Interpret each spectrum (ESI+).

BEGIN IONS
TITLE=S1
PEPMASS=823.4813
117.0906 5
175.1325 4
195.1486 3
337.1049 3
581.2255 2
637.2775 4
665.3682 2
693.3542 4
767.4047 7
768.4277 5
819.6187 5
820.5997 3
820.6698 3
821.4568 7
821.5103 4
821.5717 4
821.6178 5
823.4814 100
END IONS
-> Tentative composition C42H72NaO14+. This scan alone may not settle the call. Eluted at 8.7 min.

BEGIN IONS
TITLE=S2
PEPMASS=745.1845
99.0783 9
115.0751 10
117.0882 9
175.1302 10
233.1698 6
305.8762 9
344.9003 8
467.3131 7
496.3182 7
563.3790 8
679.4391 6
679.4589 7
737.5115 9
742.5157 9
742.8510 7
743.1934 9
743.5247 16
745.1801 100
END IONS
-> Small ions: 115.0751 C6H11O2+. Formula: undetermined. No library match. Eluted at 8.6 min.

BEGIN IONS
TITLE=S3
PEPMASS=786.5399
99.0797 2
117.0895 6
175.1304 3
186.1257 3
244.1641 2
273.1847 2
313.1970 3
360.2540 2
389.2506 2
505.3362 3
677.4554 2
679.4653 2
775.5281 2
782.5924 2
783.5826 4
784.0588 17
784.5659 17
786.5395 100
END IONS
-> Tentative composition C46H77NO7P+. This scan alone may not settle the call. Eluted at 8.5 min.

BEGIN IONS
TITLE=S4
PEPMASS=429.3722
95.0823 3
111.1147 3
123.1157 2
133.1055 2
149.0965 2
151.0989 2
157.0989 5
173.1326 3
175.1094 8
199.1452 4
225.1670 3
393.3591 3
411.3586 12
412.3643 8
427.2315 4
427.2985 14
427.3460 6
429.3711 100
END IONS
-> Ion formula C29H49O2+; adduct and structure open. Eluted at 8.5 min.

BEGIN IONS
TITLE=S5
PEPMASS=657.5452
147.1160 4 C11H15+
149.1302 5 C11H17+
167.1437 4
175.1347 3
185.1518 5 C11H21O2+
201.1595 5
215.1820 5
229.1976 4
243.2037 4
247.1642 3
261.1791 4
265.2522 5 C18H33O+
283.2621 34 C18H35O2+
284.2657 7
338.1209 4
357.2767 100 C24H37O2+
358.2789 26
654.4224 4
END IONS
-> Ion C42H73O5+, likely [M+H]+ of C42H72O5; structure open. This scan alone may not settle the call. Eluted at 8.7 min.
Ranked candidates for C42H72O5 [M+H]+: CCCCCCCCC=CCCCCCCCC(=O)OC1CCC2(C)C(CCC3C2CC(O)C2(C)C(C(C)CCC(=O)O)CCC32)C1: 0.23; CCCCCCCCC=CCCCCCCCC(=O)OC1CCC2(C)C(C1)CC(O)C1C2CCC2(C)C(C(C)CCC(=O)O)CCC12 (in silico): 0.06; CCCCCCCCC=CCCCCCCCC(=O)OC1CC2CC(O)CCC2(C)C2CCC3(C)C(C(C)CCC(=O)O)CCC3C12: 0.03; something else: 0.68

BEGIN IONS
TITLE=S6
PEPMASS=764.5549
99.0792 27 C6H11O+
101.0683 27
101.0943 21 C6H13O+
108.0841 41
115.0744 24 C6H11O2+
117.0896 87 C6H13O2+
146.1112 20
175.1327 100 C9H19O3+
176.1339 19
204.1535 41
231.1607 20 C15H21NO+•
233.1726 74 C12H25O4+
262.1973 36
291.2159 33
291.7197 22
292.2229 17
309.2283 21 C18H31NO3+•
349.2557 25
END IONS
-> Tentatively the lipid PC 36:4 (C44H80NO8P, [M+H-H2O]+). This scan alone may not settle the call. Eluted at 8.6 min.

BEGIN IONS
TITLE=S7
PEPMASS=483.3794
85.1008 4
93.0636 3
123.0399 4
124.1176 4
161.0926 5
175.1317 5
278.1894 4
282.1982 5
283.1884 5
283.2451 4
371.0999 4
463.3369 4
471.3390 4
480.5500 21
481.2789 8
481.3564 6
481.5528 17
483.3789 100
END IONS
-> Tentative composition C30H52NaO3+. Eluted at 8.4 min.

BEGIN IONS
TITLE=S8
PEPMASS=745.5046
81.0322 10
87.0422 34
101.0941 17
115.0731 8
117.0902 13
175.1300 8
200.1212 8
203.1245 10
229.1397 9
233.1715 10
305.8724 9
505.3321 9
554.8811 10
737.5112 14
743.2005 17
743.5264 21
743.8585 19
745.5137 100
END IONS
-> Small ions: 87.0422 C4H7O2+. Formula: undetermined. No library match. Eluted at 8.8 min.

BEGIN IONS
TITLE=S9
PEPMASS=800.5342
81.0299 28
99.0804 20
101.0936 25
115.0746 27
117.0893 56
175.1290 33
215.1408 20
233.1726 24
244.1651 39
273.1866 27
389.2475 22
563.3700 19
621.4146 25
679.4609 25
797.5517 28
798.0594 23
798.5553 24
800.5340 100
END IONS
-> Small ions: 99.0804 C6H11O+. Formula: undetermined. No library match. Eluted at 8.8 min.

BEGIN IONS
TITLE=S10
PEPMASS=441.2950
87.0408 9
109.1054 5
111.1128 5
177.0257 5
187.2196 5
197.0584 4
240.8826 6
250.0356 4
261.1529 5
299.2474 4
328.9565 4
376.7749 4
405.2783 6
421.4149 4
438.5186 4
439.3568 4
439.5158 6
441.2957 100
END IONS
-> Tentative composition C26H42NaO4+. This scan alone may not settle the call. Eluted at 8.7 min.

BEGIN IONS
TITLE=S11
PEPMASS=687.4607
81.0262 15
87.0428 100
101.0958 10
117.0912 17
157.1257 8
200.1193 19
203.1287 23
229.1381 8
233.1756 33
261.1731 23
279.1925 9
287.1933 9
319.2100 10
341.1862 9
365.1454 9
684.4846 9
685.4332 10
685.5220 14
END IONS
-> Small ions: 117.0912 C6H13O2+, 87.0428 C4H7O2+. Formula: undetermined. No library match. Eluted at 8.5 min.

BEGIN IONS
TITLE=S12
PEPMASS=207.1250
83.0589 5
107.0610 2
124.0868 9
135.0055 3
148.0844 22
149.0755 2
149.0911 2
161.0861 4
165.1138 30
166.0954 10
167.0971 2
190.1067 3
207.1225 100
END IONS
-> Ion formula C10H15N4O+; adduct and structure open. This scan alone may not settle the call. Eluted at 8.5 min.

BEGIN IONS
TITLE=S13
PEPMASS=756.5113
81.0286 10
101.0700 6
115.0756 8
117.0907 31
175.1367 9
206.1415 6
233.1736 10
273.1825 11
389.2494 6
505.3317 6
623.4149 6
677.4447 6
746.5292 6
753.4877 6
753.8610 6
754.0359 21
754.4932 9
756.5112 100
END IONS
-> Tentative composition C41H75NO9P+. This scan alone may not settle the call. Eluted at 8.5 min.

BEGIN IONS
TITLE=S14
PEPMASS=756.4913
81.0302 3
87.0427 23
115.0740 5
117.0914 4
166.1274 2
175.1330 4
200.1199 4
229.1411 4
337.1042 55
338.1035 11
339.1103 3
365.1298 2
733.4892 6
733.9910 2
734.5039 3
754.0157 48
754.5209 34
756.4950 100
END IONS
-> Small ions: 117.0914 C6H13O2+, 87.0427 C4H7O2+. Formula: undetermined. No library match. Eluted at 8.7 min.

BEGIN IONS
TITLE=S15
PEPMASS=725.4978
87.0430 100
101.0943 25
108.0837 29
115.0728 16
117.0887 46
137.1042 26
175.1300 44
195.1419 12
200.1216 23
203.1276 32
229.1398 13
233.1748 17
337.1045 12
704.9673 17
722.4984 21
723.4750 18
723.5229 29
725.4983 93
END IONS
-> Small ions: 87.0430 C4H7O2+. Formula: undetermined. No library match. Eluted at 8.6 min.

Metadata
Species: Homo sapiens
Acquired on: maXis
Study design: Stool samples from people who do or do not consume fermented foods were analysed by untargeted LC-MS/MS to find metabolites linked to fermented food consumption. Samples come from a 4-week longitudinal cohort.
Material: feces
Project: Danone fermentation study
Keywords: fecal, fermentation, fermented foods
